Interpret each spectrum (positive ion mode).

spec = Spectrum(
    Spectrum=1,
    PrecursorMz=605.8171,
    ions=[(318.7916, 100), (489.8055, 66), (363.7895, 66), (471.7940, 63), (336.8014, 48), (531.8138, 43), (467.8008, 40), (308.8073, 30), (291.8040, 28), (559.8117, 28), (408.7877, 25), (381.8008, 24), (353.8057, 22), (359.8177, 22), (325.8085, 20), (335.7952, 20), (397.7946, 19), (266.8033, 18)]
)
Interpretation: Reads as inorganic or metal-containing ion. RT = 6.2 min Energy setting: 35.

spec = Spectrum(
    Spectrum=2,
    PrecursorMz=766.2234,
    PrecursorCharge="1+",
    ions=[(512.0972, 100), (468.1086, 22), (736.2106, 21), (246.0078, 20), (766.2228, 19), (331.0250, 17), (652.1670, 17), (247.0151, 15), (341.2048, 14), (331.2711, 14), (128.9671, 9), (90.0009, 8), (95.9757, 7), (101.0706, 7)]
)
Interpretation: Neutral losses: CH2O to 736.2106. RT = 7.6 min Energy setting: 35.

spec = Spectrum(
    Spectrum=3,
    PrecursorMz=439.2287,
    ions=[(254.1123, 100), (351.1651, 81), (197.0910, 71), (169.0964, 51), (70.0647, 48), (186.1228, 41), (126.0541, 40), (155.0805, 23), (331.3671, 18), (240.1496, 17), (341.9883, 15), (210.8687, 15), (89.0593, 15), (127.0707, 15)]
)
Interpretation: Likely formula C19H30N6O6 ([M+H]+, ion C19H31N6O6+). RT = 6.0 min Energy setting: 35.
Peaks:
  70.0647 C4H8N+
  89.0593 C4H9O2+
  126.0541 C6H8NO2+
  155.0805 C7H11N2O2+
  169.0964 C8H13N2O2+
  186.1228 C8H16N3O2+
  197.0910 C9H13N2O3+
  254.1123 C11H16N3O4+
  351.1651 C16H23N4O5+
Ranked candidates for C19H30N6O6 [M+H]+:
  CC(NC(=O)C1CCCN1C(=O)CNC(=O)C(C)NC(=O)C1CCCN1C=O)C(N)=O (in silico) (0.22)
  something else (0.78)

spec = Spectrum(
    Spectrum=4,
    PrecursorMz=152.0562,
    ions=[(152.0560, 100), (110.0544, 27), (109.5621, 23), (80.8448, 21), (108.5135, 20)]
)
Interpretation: The ion is C5H6N5O+. A better scan would help confirm this. RT = 7.8 min Energy setting: 35.

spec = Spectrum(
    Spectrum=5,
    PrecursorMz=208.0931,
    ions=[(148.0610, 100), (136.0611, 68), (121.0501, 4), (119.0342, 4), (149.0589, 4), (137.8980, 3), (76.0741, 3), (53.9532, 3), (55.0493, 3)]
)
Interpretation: No annotation. RT = 6.9 min Energy setting: 35.

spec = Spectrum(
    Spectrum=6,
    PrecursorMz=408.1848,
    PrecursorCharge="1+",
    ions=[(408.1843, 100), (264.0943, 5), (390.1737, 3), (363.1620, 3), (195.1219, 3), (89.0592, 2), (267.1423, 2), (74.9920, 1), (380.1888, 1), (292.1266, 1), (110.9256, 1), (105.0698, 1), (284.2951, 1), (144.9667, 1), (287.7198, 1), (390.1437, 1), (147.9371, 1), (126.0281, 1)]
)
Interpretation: Neutral losses: H2O to 390.1737, CO to 380.1888, CH3NO to 363.1620. RT = 6.0 min Energy setting: 35.

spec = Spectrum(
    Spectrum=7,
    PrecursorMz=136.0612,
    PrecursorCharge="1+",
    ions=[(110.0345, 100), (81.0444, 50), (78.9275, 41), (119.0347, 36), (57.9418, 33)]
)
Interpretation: The ion is C5H6N5+. Much of the strong signal is not assigned to this ion. RT = 6.9 min Energy setting: 35.

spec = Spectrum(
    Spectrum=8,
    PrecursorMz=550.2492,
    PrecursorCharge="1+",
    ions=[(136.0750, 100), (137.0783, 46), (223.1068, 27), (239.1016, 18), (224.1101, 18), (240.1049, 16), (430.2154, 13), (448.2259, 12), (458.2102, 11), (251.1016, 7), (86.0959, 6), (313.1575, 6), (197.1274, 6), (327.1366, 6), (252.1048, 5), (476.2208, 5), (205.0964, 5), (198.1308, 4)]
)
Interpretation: Likely formula C25H35N5O9 ([M+H]+, ion C25H36N5O9+). RT = 7.7 min Energy setting: 35.
Peaks:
  86.0959 C5H12N+
  136.0750 C8H10NO+
  197.1274 C10H17N2O2+
  205.0964 C11H13N2O2+
  223.1068 C11H15N2O3+
  239.1016 C11H15N2O4+
  251.1016 C12H15N2O4+
  430.2154 C19H32N3O8+
  458.2102 C20H32N3O9+

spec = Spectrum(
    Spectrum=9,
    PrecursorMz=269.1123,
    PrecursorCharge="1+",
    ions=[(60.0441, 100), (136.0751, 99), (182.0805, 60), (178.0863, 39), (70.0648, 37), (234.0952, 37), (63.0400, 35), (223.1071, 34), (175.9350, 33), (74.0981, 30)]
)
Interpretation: [M+H]+ of C12H16N2O5; a weak lead is Ser-Tyr, NC(CO)C(=O)NC(Cc1ccc(O)cc1)C(=O)O or something close to it. Likely class: Carboxylic acids and derivatives. RT = 6.8 min Energy setting: 35.
Peaks:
  60.0441 C2H6NO+
  70.0648 C4H8N+
  136.0751 C8H10NO+
  178.0863 C10H12NO2+
  182.0805 C9H12NO3+
  223.1071 C11H15N2O3+
Ranked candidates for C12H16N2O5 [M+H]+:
  Ser-Tyr, NC(CO)C(=O)NC(Cc1ccc(O)cc1)C(=O)O (0.57)
  Tyrosyl-Serine, NC(Cc1ccc(O)cc1)C(=O)NC(CO)C(=O)O (0.04)
  something else (0.39)

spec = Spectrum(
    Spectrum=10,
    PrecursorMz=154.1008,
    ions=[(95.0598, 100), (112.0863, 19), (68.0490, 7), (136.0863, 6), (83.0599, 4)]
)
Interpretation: Unknown. The spectrum may be mixed. RT = 7.4 min Energy setting: 35.

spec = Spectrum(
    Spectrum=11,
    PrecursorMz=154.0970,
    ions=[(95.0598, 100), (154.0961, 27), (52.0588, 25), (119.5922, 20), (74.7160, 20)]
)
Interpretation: Likely formula C7H11N3O ([M+H]+, ion C7H12N3O+). A better scan would help confirm this. RT = 7.6 min Energy setting: 35.
Peaks:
  95.0598 C5H7N2+
  154.0961 C7H12N3O+ precursor
Ranked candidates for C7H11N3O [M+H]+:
  N-Acetylhistamine, CC(=O)NCCc1c[nH]cn1 (0.30)
  something else (0.70)

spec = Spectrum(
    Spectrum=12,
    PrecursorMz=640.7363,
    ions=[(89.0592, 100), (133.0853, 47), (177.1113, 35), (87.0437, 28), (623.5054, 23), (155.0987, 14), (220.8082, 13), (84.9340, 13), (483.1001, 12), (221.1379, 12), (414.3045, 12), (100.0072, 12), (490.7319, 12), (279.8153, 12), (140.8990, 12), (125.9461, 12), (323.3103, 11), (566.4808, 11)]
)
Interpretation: Not annotated. The spectrum may be mixed. RT = 6.3 min Energy setting: 35.

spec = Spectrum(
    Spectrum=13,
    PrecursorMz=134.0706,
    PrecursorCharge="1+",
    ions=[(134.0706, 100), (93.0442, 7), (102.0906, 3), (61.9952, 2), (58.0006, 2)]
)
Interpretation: The ion is C7H8N3+. RT = 6.5 min Energy setting: 35.

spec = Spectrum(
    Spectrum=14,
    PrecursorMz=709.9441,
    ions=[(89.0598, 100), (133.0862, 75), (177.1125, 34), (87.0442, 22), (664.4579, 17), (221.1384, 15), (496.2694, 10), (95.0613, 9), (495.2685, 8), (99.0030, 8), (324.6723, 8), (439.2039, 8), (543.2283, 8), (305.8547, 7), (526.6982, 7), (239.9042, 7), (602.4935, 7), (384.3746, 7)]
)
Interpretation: Unassigned. The spectrum may be mixed. RT = 6.3 min Energy setting: 35.

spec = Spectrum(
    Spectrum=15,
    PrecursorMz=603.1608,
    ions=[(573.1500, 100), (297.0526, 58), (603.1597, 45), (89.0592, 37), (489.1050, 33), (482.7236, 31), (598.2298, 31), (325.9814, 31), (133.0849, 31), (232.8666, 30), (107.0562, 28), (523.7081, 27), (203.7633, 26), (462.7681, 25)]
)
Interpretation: Neutral losses: CH2O to 573.1500. RT = 7.3 min Energy setting: 35.

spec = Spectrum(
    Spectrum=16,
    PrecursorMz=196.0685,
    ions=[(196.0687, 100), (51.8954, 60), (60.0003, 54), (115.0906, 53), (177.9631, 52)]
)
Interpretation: The ion is C6H11N3NaO3+. This ion alone may not settle the call. Much of the strong signal is not assigned to this ion. RT = 6.2 min Energy setting: 35.

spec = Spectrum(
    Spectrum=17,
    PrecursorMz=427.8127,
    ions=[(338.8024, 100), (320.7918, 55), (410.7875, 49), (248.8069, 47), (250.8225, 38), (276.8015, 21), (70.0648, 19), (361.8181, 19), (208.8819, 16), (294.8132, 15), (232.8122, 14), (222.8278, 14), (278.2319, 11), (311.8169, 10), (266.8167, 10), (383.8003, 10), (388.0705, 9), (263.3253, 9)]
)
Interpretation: Reads as inorganic or metal-containing ion. RT = 7.2 min Energy setting: 35.

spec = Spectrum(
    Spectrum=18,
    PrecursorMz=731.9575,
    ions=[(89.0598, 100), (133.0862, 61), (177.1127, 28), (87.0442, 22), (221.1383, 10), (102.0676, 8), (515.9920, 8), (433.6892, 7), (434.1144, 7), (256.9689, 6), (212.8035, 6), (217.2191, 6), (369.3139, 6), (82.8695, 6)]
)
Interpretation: Unknown. The spectrum may be mixed. RT = 6.6 min Energy setting: 35.

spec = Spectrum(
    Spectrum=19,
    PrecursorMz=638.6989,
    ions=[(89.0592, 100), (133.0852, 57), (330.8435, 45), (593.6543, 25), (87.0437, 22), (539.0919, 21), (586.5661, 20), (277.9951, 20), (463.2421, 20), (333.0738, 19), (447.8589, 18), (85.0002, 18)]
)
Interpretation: Not annotated. The spectrum may be mixed. RT = 7.5 min Energy setting: 35.

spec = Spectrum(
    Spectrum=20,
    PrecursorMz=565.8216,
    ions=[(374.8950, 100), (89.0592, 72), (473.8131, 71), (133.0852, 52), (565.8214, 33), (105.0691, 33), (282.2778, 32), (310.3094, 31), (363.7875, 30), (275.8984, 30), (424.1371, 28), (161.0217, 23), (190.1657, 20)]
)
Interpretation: No confident match or formula. RT = 6.4 min Energy setting: 35.

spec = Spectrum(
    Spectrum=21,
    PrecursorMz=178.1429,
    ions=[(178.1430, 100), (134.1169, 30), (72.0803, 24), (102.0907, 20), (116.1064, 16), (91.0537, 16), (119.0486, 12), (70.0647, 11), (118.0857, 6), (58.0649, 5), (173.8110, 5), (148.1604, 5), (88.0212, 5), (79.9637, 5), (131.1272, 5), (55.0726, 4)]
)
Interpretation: [M]+ of C8H20NO3; best candidate, uncertain: ethyl-tris(2-hydroxyethyl)azanium, CC[N+](CCO)(CCO)CCO. RT = 7.0 min Energy setting: 35.
Peaks:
  58.0649 C3H8N+
  70.0647 C4H8N+
  72.0803 C4H10N+
  91.0537 C7H7+
  102.0907 C5H12NO+
  116.1064 C6H14NO+
  118.0857 C5H12NO2+
  134.1169 C6H16NO2+
  178.1430 C8H20NO3+ precursor
Ranked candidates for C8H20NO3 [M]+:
  ethyl-tris(2-hydroxyethyl)azanium, CC[N+](CCO)(CCO)CCO (0.66)
  something else (0.34)

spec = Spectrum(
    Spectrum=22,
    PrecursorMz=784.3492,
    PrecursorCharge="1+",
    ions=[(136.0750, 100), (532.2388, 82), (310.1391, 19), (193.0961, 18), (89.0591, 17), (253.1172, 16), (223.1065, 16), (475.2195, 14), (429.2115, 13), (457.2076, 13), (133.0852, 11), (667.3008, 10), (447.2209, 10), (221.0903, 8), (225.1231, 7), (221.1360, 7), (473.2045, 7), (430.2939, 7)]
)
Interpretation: No annotation. RT = 7.2 min Energy setting: 35.

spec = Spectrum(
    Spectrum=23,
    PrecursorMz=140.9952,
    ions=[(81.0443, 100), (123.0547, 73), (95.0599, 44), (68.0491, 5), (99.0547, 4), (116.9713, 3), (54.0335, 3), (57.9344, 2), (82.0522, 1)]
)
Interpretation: Reads as inorganic or metal-containing ion. A better scan would help confirm this. The spectrum may be mixed. RT = 7.5 min Energy setting: 35.

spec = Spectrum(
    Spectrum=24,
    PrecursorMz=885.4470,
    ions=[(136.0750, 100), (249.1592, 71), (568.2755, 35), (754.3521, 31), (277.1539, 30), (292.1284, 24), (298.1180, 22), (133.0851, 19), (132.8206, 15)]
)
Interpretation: No confident match or formula. RT = 7.4 min Energy setting: 35.

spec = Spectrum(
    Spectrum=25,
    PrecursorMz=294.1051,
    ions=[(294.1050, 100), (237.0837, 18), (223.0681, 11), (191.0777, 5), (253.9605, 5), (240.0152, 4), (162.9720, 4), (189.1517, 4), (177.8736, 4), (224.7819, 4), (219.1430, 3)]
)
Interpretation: Ion formula probably C11H17N3NaO5+. RT = 6.0 min Energy setting: 35.
Peaks:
  191.0777 C8H12N2NaO2+
  223.0681 C8H12N2NaO4+
  237.0837 C9H14N2NaO4+
  294.1050 C11H17N3NaO5+ precursor

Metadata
Species: Homo sapiens
Mass spectrometer: Obitrap ID-X Tribrid
Study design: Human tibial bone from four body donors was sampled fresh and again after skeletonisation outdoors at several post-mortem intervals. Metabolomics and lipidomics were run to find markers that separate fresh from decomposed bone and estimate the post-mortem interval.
Clinical group: deceased body donor
Time: 2-10 days (fresh, pre-placement)
Decomposition stage: Fresh
Material: tibial bone
Method: HILIC, positive ESI, metabolomics
Study: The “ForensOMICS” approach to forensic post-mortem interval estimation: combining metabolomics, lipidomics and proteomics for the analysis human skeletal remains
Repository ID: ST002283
